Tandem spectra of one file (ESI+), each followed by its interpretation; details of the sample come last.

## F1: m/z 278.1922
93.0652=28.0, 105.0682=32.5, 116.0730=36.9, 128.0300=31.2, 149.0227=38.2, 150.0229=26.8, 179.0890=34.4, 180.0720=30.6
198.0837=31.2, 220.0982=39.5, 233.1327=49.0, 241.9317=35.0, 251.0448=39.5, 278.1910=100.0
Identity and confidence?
Tentative composition C20H24N+. A better scan would help confirm this. Much of the strong signal is not assigned to this ion. Observed at 76 s.

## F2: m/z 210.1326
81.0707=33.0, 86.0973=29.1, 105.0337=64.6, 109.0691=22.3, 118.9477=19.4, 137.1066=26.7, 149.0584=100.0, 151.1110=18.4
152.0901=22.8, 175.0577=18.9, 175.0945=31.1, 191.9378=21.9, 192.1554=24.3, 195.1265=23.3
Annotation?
Mass differences fit H2O + NH3 to 175.0945. Fragments with one fitting formula: 86.0973 C5H12N+, 81.0707 C6H9+. Observed at 79 s.

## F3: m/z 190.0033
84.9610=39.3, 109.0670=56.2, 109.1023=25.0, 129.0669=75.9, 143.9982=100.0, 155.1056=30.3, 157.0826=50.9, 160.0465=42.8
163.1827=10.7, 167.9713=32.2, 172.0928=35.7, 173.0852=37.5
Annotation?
Mass differences fit CH2O2 to 143.9982. Observed at 89 s.

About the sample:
Species named by the depositors: Homo sapiens
Acquired on: maXis
Preparation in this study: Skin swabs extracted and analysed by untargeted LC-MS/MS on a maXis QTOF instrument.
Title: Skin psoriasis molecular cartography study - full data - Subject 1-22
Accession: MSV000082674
